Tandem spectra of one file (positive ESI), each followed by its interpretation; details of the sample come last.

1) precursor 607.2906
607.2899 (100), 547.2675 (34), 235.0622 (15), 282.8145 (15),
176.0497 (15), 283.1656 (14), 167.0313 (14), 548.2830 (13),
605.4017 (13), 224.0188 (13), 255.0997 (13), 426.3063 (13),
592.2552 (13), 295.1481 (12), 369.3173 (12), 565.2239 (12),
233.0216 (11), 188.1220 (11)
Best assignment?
Best ion formula, uncertain: C30H48NaO9S+. This scan alone may not settle the call. Observed at 530 s.

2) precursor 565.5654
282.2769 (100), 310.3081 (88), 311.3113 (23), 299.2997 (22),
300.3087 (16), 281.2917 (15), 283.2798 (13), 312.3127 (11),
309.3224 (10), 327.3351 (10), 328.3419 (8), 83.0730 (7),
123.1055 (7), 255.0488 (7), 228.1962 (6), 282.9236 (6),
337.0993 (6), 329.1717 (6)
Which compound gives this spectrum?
The ion is C36H73N2O2+. This scan alone may not settle the call. Observed at 629 s.

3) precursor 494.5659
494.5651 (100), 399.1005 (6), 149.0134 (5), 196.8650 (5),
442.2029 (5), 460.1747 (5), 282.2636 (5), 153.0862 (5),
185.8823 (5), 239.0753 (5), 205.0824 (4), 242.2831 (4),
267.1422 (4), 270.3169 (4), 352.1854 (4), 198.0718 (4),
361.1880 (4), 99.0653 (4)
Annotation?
Best ion formula, uncertain: C34H72N+. Observed at 589 s.

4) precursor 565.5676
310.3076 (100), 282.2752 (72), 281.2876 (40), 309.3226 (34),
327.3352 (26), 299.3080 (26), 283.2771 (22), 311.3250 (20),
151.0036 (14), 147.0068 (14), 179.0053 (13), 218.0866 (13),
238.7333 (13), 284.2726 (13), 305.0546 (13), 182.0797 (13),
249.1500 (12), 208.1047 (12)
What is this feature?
The ion is C36H73N2O2+. This scan alone may not settle the call. Much of the strong signal is not assigned to this ion. Observed at 626 s.

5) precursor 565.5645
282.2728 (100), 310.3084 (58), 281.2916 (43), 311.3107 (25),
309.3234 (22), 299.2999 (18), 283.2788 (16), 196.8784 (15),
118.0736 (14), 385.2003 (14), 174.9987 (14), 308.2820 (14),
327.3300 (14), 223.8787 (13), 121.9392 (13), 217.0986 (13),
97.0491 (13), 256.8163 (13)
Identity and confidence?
Best ion formula, uncertain: C36H73N2O2+. Much of the strong signal is not assigned to this ion. Observed at 627 s.

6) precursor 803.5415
413.2656 (100) C24H38NaO4+, 414.2703 (22), 301.1369 (15), 273.1469 (7) C15H22NaO3+,
167.0235 (6), 203.0941 (6), 627.1055 (6), 427.1891 (6),
470.6804 (6), 297.9894 (6), 146.0503 (6), 423.1927 (6),
181.0755 (6), 567.1773 (5), 386.8761 (5), 196.8590 (5),
306.7762 (5), 191.0261 (5)
What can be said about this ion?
Best ion formula, uncertain: C48H76NaO8+. Confidence 0.81. Observed at 542 s.

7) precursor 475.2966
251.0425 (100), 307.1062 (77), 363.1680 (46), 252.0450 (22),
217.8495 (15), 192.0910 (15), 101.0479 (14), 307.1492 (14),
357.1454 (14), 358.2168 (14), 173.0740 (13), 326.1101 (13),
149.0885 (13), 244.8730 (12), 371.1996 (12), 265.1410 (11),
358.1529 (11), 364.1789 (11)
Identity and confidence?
Best ion formula, uncertain: C30H39N2O3+. This ion alone may not settle the call. Observed at 496 s.

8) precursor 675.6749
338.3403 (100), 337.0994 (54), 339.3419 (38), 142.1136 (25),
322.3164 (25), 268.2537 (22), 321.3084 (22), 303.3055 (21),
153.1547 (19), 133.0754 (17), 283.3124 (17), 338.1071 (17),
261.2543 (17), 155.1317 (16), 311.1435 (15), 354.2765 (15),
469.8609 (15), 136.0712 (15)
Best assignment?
Best ion formula, uncertain: C44H87N2O2+. Much of the strong signal is not assigned to this ion. Observed at 551 s.

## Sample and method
Source given for the study: Porites
Mass spectrometer: maXis
Method: maXis QTOF
Data set: Coral Interface Metabolomics
MassIVE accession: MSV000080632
